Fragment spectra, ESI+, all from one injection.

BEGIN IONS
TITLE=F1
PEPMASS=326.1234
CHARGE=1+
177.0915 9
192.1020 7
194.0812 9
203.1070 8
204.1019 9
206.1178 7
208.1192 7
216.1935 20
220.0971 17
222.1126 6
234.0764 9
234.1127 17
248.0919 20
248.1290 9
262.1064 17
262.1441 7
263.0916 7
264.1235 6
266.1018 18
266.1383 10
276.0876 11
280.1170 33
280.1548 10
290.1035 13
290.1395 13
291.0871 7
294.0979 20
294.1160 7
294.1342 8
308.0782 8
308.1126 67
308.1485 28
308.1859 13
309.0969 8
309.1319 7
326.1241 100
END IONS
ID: Likely formula C15H19NO7 ([M+H]+, ion C15H20NO7+). (p = 0.89). Eluted at 9.8 min.
Peak assignments: 177.0915 C11H13O2+; 192.1020 C11H14NO2+; 194.0812 C10H12NO3+; 203.1070 C13H15O2+; 204.1019 C12H14NO2+; 206.1178 C12H16NO2+; 220.0971 C12H14NO3+; 222.1126 C12H16NO3+; 234.0764 C12H12NO4+ (loss of C3H8O3); 234.1127 C13H16NO3+ (loss of C2H4O4); 248.0919 C13H14NO4+ (loss of C2H6O3); 248.1290 C14H18NO3+ (loss of CH2O4); 263.0916 C14H15O5+ (loss of CH5NO2); 264.1235 C14H18NO4+ (loss of CH2O3); 266.1018 C13H16NO5+ (loss of C2H4O2); 276.0876 C14H14NO5+ (loss of CH6O2); 290.1035 C15H16NO5+ (loss of 2 H2O); 291.0871 C15H15O6+ (loss of H2O + NH3); 294.0979 C14H16NO6+ (loss of CH4O); 308.1126 C15H18NO6+ (loss of H2O); 309.0969 C15H17O7+ (loss of NH3); 326.1241 precursor

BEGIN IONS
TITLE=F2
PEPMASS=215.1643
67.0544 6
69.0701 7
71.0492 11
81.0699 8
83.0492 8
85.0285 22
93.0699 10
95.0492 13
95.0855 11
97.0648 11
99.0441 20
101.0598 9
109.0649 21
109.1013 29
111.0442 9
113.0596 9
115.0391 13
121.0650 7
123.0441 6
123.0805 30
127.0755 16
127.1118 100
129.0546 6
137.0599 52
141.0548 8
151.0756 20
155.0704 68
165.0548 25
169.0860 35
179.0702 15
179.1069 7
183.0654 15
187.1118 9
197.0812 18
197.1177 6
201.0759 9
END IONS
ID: Likely formula C12H22O3 ([M+H]+, ion C12H23O3+). Eluted at 9.7 min.

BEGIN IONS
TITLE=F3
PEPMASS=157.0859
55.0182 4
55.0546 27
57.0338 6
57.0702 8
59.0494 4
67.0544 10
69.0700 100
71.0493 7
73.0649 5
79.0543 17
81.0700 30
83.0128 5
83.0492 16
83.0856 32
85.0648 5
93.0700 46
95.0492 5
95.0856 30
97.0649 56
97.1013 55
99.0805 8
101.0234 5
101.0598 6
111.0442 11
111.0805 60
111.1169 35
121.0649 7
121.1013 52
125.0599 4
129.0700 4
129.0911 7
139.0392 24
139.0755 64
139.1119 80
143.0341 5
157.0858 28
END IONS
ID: Likely formula C8H12O3 ([M+H]+, ion C8H13O3+). (p = 0.76). Eluted at 9.7 min.
Peak assignments: 55.0182 C3H3O+; 55.0546 C4H7+; 57.0338 C3H5O+; 57.0702 C4H9+; 59.0494 C3H7O+ (loss of C5H6O2); 67.0544 C5H7+ (loss of C3H6O3); 69.0700 C5H9+ (loss of C3H4O3); 71.0493 C4H7O+ (loss of C4H6O2); 73.0649 C4H9O+ (loss of C4H4O2); 79.0543 C6H7+ (loss of C2H6O3); 81.0700 C6H9+ (loss of C2H4O3); 83.0128 C4H3O2+ (loss of C4H10O); 83.0492 C5H7O+ (loss of C3H6O2); 83.0856 C6H11+ (loss of C2H2O3); 85.0648 C5H9O+ (loss of C3H4O2); 93.0700 C7H9+ (loss of CH2O2 + H2O); 95.0492 C6H7O+ (loss of C2H6O2); 95.0856 C7H11+ (loss of CH2O3); 97.0649 C6H9O+ (loss of C2H4O2); 99.0805 C6H11O+ (loss of C2H2O2); 101.0234 C4H5O3+ (loss of C4H8); 101.0598 C5H9O2+ (loss of C3H4O); 111.0442 C6H7O2+ (loss of C2H6O); 111.0805 C7H11O+ (loss of CH2O2); 121.0649 C8H9O+ (loss of 2 H2O); 125.0599 C7H9O2+ (loss of CH4O); 129.0911 C7H13O2+ (loss of CO); 139.0755 C8H11O2+ (loss of H2O); 157.0858 precursor

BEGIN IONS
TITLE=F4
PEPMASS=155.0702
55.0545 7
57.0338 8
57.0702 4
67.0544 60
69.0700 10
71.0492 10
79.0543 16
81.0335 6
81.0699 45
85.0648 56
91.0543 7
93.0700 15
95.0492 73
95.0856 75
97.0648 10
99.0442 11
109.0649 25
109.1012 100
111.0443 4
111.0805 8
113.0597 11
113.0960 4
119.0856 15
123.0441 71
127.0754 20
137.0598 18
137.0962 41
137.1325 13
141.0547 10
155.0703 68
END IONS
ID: Composition C8H11O3+; not identified further. May be an in-source fragment. (p = 1.00). Eluted at 9.7 min.
Peak assignments: 55.0545 C4H7+; 57.0338 C3H5O+ (loss of C5H6O2); 57.0702 C4H9+ (loss of C4H2O3); 67.0544 C5H7+ (loss of C3H4O3); 69.0700 C5H9+ (loss of C3H2O3); 71.0492 C4H7O+ (loss of C4H4O2); 79.0543 C6H7+ (loss of C2H4O3); 81.0335 C5H5O+ (loss of C3H6O2); 81.0699 C6H9+ (loss of C2H2O3); 85.0648 C5H9O+ (loss of C3H2O2); 91.0543 C7H7+ (loss of CH2O2 + H2O); 93.0700 C7H9+ (loss of CH2O3); 95.0492 C6H7O+ (loss of C2H4O2); 97.0648 C6H9O+ (loss of C2H2O2); 99.0442 C5H7O2+ (loss of C3H4O); 109.0649 C7H9O+ (loss of CH2O2); 111.0443 C6H7O2+ (loss of C2H4O); 111.0805 C7H11O+ (loss of CO2); 113.0597 C6H9O2+ (loss of C2H2O); 123.0441 C7H7O2+ (loss of CH4O); 127.0754 C7H11O2+ (loss of CO); 137.0598 C8H9O2+ (loss of H2O); 141.0547 C7H9O3+ (loss of CH2); 155.0703 precursor

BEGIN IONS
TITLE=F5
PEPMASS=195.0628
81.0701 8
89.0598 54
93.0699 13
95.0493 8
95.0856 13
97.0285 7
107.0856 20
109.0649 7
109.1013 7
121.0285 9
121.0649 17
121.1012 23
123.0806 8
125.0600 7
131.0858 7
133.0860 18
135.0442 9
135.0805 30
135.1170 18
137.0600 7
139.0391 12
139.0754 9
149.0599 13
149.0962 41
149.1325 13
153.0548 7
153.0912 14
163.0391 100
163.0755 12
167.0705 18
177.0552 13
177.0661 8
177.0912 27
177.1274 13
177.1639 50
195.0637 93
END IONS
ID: Composition C8H12NaO4+; not identified further. Another ion of the same compound would help confirm this. Eluted at 9.7 min.

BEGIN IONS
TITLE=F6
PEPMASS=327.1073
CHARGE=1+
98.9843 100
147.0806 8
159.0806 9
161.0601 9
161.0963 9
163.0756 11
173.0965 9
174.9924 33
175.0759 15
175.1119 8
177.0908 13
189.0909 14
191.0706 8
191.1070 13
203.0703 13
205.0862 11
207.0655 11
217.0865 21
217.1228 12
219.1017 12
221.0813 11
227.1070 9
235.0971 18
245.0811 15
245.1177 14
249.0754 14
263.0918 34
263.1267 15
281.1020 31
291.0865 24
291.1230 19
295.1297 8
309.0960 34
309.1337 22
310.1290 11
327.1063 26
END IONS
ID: Likely formula C15H18O8 ([M+H]+, ion C15H19O8+). (p = 0.79). Eluted at 9.8 min.
Peak assignments: 147.0806 C10H11O+; 159.0806 C11H11O+; 161.0601 C10H9O2+; 161.0963 C11H13O+; 163.0756 C10H11O2+; 173.0965 C12H13O+; 175.0759 C11H11O2+; 175.1119 C12H15O+; 177.0908 C11H13O2+; 189.0909 C12H13O2+; 191.0706 C11H11O3+; 191.1070 C12H15O2+; 203.0703 C12H11O3+; 205.0862 C12H13O3+; 207.0655 C11H11O4+; 217.0865 C13H13O3+; 219.1017 C13H15O3+; 221.0813 C12H13O4+; 235.0971 C13H15O4+ (loss of C2H4O4); 245.0811 C14H13O4+ (loss of CH6O4); 249.0754 C13H13O5+ (loss of C2H6O3); 263.0918 C14H15O5+ (loss of CH2O2 + H2O); 281.1020 C14H17O6+ (loss of CH2O2); 291.0865 C15H15O6+ (loss of 2 H2O); 327.1063 precursor

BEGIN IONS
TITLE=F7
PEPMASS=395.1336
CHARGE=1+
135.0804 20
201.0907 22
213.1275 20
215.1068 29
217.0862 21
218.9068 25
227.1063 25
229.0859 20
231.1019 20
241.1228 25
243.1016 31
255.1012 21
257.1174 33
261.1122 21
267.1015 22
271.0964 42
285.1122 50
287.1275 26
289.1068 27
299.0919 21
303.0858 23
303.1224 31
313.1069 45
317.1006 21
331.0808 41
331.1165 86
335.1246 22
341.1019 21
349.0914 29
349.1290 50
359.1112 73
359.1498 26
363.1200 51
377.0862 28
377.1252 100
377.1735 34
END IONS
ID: Mass differences fit CH2O2 to 349.1290, C2H6O to 349.0914, 3 H2O to 341.1019. Fragments with one fitting formula: 135.0804 C9H11O+. Eluted at 9.6 min.

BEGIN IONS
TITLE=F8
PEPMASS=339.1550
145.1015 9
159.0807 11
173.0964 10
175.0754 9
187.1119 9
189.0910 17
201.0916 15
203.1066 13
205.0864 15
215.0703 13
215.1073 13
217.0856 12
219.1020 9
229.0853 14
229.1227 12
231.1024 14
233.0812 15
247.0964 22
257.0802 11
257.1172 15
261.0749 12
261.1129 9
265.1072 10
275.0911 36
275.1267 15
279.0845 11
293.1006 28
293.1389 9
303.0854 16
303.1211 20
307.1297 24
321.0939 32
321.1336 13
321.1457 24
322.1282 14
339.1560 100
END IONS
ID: Best ion formula, uncertain: C16H23N2O6+. Another ion of the same compound would help confirm this. (p = 0.52). Eluted at 9.6 min.
Peak assignments: 145.1015 C11H13+; 159.0807 C11H11O+; 173.0964 C12H13O+; 175.0754 C11H11O2+; 187.1119 C13H15O+; 189.0910 C12H13O2+; 201.0916 C13H13O2+; 203.1066 C13H15O2+; 205.0864 C12H13O3+; 215.0703 C13H11O3+; 215.1073 C14H15O2+; 217.0856 C13H13O3+; 219.1020 C13H15O3+; 229.0853 C14H13O3+; 229.1227 C15H17O2+; 231.1024 C14H15O3+; 233.0812 C13H13O4+; 247.0964 C14H15O4+ (loss of C2H8N2O2); 257.0802 C15H13O4+ (loss of CH10N2O2); 261.1129 C15H17O4+ (loss of CH6N2O2); 265.1072 C14H17O5+ (loss of C2H6N2O); 275.0911 C15H15O5+ (loss of CH8N2O); 307.1297 C15H19N2O5+ (loss of CH4O); 321.1457 C16H21N2O5+ (loss of H2O); 322.1282 C16H20NO6+ (loss of NH3); 339.1560 precursor

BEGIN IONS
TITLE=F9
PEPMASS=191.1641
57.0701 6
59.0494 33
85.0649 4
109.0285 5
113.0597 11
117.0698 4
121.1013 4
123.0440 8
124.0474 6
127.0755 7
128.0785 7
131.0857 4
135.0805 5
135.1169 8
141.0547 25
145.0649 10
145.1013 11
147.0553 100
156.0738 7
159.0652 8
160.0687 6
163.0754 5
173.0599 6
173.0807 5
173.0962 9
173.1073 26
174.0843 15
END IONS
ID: Composition C10H23O3+; not identified further. This scan alone may not settle the call. Eluted at 9.7 min.

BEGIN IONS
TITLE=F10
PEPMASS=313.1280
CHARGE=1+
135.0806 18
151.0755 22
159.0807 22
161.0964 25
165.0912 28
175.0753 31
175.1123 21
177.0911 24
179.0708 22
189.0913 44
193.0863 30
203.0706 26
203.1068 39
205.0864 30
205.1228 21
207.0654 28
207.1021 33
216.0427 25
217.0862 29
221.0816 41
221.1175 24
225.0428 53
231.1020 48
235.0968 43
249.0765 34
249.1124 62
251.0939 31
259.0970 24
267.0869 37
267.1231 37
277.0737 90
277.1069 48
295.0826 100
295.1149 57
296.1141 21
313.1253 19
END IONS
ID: Likely formula C15H20O7 ([M+H]+, ion C15H21O7+). (p = 0.95). Eluted at 9.8 min.
Peak assignments: 135.0806 C9H11O+; 151.0755 C9H11O2+; 159.0807 C11H11O+; 161.0964 C11H13O+; 165.0912 C10H13O2+; 175.0753 C11H11O2+; 175.1123 C12H15O+; 177.0911 C11H13O2+; 179.0708 C10H11O3+; 189.0913 C12H13O2+; 193.0863 C11H13O3+; 203.0706 C12H11O3+; 203.1068 C13H15O2+; 205.0864 C12H13O3+; 205.1228 C13H17O2+; 207.0654 C11H11O4+; 207.1021 C12H15O3+; 216.0427 C12H8O4+•; 217.0862 C13H13O3+ (loss of C2H8O4); 221.0816 C12H13O4+ (loss of C3H8O3); 221.1175 C13H17O3+ (loss of C2H4O4); 231.1020 C14H15O3+ (loss of CH6O4); 235.0968 C13H15O4+ (loss of C2H6O3); 249.0765 C13H13O5+ (loss of C2H8O2); 249.1124 C14H17O4+ (loss of CH2O2 + H2O); 259.0970 C15H15O4+ (loss of 3 H2O); 267.0869 C13H15O6+ (loss of C2H6O); 267.1231 C14H19O5+ (loss of CH2O2); 277.1069 C15H17O5+ (loss of 2 H2O); 313.1253 precursor

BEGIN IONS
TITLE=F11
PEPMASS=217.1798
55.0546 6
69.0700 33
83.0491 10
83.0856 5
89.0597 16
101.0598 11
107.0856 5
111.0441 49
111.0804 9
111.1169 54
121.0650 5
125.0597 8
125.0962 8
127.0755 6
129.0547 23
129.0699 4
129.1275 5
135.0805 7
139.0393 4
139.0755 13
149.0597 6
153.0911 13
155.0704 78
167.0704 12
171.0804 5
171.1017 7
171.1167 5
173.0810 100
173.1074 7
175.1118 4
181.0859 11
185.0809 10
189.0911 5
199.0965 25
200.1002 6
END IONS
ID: Likely formula C12H24O3 ([M+H]+, ion C12H25O3+). Eluted at 9.8 min.

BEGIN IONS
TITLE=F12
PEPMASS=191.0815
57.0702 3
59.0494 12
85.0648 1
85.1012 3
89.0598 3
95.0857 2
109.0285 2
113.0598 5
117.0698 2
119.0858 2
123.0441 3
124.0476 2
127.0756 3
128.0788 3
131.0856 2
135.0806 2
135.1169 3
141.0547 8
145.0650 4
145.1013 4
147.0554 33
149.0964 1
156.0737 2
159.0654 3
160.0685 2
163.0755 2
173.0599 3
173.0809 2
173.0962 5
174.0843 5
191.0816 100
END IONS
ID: Likely formula C10H10N2O2 ([M+H]+, ion C10H11N2O2+). (p = 0.75). Eluted at 9.6 min.
Structure candidates for C10H10N2O2 [M+H]+, most likely first: 3-(2-Hydroxyethyl)quinazolin-4(3H)-one, O=c1c2ccccc2ncn1CCO (0.35); other (0.65)
Peak assignments: 59.0494 C3H7O+; 95.0857 C7H11+ (loss of C3N2O2); 109.0285 C6H5O2+ (loss of C4H6N2); 113.0598 C6H9O2+ (loss of C4H2N2); 117.0698 C9H9+ (loss of CH2N2O2); 119.0858 C9H11+ (loss of CN2O2); 123.0441 C7H7O2+ (loss of C3H4N2); 135.0806 C9H11O+ (loss of CN2O); 147.0554 C8H7N2O+ (loss of C2H4O); 191.0816 precursor

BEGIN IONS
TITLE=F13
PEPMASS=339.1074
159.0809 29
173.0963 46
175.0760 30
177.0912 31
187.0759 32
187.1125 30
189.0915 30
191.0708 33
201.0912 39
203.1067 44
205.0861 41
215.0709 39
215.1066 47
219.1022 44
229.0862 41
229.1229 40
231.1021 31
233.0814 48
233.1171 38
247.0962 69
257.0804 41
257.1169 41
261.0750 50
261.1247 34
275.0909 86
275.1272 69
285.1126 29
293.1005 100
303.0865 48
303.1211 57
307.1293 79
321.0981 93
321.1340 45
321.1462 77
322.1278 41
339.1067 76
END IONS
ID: Best ion formula, uncertain: C16H19O8+. (p = 0.67). Eluted at 9.7 min.
Peak assignments: 159.0809 C11H11O+; 173.0963 C12H13O+; 175.0760 C11H11O2+; 177.0912 C11H13O2+; 187.0759 C12H11O2+; 187.1125 C13H15O+; 189.0915 C12H13O2+; 191.0708 C11H11O3+; 201.0912 C13H13O2+; 203.1067 C13H15O2+; 205.0861 C12H13O3+; 215.0709 C13H11O3+; 215.1066 C14H15O2+; 219.1022 C13H15O3+; 229.0862 C14H13O3+; 231.1021 C14H15O3+; 233.0814 C13H13O4+; 233.1171 C14H17O3+; 247.0962 C14H15O4+ (loss of C2H4O4); 257.0804 C15H13O4+ (loss of CH6O4); 261.0750 C14H13O5+ (loss of C2H6O3); 275.0909 C15H15O5+ (loss of CH2O2 + H2O); 303.0865 C16H15O6+ (loss of 2 H2O); 321.0981 C16H17O7+ (loss of H2O); 339.1067 precursor

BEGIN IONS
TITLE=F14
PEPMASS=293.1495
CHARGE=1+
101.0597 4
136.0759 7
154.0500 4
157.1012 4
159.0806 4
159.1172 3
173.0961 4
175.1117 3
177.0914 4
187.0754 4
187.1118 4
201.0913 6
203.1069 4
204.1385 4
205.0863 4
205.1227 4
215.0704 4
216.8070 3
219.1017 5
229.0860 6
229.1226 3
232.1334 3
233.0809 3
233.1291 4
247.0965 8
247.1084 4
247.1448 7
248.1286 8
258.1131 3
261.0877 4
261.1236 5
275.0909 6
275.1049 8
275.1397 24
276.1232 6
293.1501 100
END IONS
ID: Composition C15H21N2O4+; not identified further. This scan alone may not settle the call. (p = 0.96). Eluted at 9.7 min.
Peak assignments: 101.0597 C5H9O2+; 136.0759 C8H10NO+; 154.0500 C7H8NO3+; 157.1012 C12H13+; 159.0806 C11H11O+; 159.1172 C12H15+; 173.0961 C12H13O+; 175.1117 C12H15O+; 177.0914 C11H13O2+; 187.0754 C12H11O2+; 187.1118 C13H15O+; 201.0913 C13H13O2+ (loss of C2H8N2O2); 203.1069 C13H15O2+ (loss of C2H6N2O2); 204.1385 C13H18NO+ (loss of C2H3NO3); 205.0863 C12H13O3+ (loss of C3H8N2O); 205.1227 C13H17O2+ (loss of C2H4N2O2); 215.0704 C13H11O3+ (loss of C2H10N2O); 219.1017 C13H15O3+ (loss of C2H6N2O); 229.0860 C14H13O3+ (loss of CH8N2O); 232.1334 C14H18NO2+ (loss of CH3NO2); 233.0809 C13H13O4+ (loss of C2H8N2); 233.1291 C13H17N2O2+ (loss of C2H4O2); 247.0965 C14H15O4+ (loss of CH6N2); 247.1084 C13H15N2O3+ (loss of C2H6O); 247.1448 C14H19N2O2+ (loss of CH2O2); 248.1286 C14H18NO3+ (loss of CH3NO); 258.1131 C15H16NO3+ (loss of H2O + NH3); 261.1236 C14H17N2O3+ (loss of CH4O); 275.1397 C15H19N2O3+ (loss of H2O); 276.1232 C15H18NO4+ (loss of NH3); 293.1501 precursor

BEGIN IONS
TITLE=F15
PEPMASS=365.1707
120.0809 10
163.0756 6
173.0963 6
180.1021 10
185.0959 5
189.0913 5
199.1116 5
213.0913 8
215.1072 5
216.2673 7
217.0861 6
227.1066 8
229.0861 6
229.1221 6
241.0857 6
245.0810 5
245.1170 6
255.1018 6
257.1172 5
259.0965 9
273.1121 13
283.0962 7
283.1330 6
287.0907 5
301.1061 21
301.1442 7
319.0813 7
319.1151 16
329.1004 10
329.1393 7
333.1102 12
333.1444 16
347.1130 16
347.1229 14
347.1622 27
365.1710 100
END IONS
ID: Best ion formula, uncertain: C18H25N2O6+. This spectrum alone may not be enough to confirm it. (p = 0.79). Eluted at 9.7 min.
Peak assignments: 120.0809 C8H10N+; 163.0756 C10H11O2+; 173.0963 C12H13O+; 180.1021 C10H14NO2+; 185.0959 C13H13O+; 189.0913 C12H13O2+; 199.1116 C14H15O+; 213.0913 C14H13O2+; 215.1072 C14H15O2+; 217.0861 C13H13O3+; 227.1066 C15H15O2+; 229.0861 C14H13O3+; 229.1221 C15H17O2+; 241.0857 C15H13O3+; 245.0810 C14H13O4+; 245.1170 C15H17O3+; 255.1018 C16H15O3+; 257.1172 C16H17O3+; 259.0965 C15H15O4+; 273.1121 C16H17O4+ (loss of C2H8N2O2); 283.0962 C17H15O4+ (loss of CH10N2O2); 287.0907 C16H15O5+ (loss of C2H10N2O); 333.1444 C17H21N2O5+ (loss of CH4O); 365.1710 precursor

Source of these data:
Source given for the study: environmental samples
Sample metadata: extract: PPL solid-phase extraction; material: marine dissolved organic matter, PPL extract; method: laboratory 24
Dataset: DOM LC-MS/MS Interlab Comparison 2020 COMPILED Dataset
